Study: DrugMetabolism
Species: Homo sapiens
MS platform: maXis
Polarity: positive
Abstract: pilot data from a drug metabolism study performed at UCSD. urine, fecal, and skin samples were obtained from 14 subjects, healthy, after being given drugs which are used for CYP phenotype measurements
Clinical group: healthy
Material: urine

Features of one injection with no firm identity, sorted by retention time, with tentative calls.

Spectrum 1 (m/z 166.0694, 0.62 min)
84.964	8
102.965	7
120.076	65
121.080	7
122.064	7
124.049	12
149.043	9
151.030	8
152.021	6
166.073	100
Candidate ion formulas, none certain: C5H12NO5+ 0.30. Neutral losses: NH3 to 149.043.

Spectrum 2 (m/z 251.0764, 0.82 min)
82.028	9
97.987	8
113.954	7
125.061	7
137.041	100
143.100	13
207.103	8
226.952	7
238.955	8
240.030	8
The ion is C10H11N4O4+. A better scan would help confirm this.
Candidates, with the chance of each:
  0.25 Inosine, O=c1nc[nH]c2c1ncn2C1OC(CO)C(O)C1O as [M+H-H2O]+
  0.06 O=c1[nH]cnc2c1ncn2C1OC(CO)=CC1O as [M+H]+
  0.69 none of these
Peak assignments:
  m/z 82.028 C4H4NO+ (loss of C6H7N3O3)
  m/z 97.987 C3NO3+ (loss of C7H11N3O)

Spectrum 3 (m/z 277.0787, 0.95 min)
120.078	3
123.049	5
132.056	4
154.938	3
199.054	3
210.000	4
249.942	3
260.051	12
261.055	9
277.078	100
The ion is C11H14N2NaO5+. Another ion of the same compound would help confirm this.

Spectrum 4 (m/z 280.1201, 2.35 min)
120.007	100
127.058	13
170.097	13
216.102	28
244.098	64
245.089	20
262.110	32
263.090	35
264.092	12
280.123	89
Neutral losses: H2O to 262.110, 2 H2O to 244.098, CH2O2 + H2O to 216.102.

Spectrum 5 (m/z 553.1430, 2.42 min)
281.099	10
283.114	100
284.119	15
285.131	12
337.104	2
Candidate ion formulas, none certain: C25H26N2NaO11+ 0.10.

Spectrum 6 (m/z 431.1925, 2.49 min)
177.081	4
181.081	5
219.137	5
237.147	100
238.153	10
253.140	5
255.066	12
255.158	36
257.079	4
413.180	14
Neutral losses: H2O to 413.180, C6H8O6 to 255.158.

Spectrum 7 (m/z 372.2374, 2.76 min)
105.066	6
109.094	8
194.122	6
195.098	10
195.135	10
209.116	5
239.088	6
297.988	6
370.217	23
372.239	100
No annotation.

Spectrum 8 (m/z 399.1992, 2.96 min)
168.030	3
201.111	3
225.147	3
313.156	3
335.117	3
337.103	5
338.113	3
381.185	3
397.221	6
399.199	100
Ion formula probably C18H32NaO8+. Another ion of the same compound would help confirm this.

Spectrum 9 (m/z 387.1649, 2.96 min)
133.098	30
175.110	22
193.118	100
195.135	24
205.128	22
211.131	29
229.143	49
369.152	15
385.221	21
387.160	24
Ion formula probably C18H27O9+. Much of the strong signal is not assigned to this ion.

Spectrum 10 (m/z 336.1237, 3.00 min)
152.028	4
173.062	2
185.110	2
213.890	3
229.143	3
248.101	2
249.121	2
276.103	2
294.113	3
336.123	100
Neutral losses: C2H2O to 294.113, C2H4O2 to 276.103.

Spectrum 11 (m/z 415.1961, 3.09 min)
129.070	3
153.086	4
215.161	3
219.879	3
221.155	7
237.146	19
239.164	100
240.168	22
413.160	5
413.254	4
Candidate ion formulas, none certain: C21H27N4O5+ 0.33. Neutral losses: C6H8O6 to 239.164.

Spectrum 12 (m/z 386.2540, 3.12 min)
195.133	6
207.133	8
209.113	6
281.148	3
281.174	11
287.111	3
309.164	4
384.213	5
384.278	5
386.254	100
Ion formula probably C20H36NO6+. Another ion of the same compound would help confirm this.

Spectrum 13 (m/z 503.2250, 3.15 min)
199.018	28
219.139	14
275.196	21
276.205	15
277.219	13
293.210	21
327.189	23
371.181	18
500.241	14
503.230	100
Neutral losses: C5H8O4 to 371.181, C6H8O6 to 327.189.

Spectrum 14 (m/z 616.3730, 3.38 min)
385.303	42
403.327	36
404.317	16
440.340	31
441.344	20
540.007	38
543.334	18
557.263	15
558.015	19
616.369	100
Ion formula probably C32H55O11+. The selected precursor is its M+1 isotope peak.

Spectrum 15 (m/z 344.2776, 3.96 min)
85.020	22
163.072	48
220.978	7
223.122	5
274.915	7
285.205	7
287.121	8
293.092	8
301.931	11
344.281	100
Ion formula probably C19H38NO4+. A better scan would help confirm this.
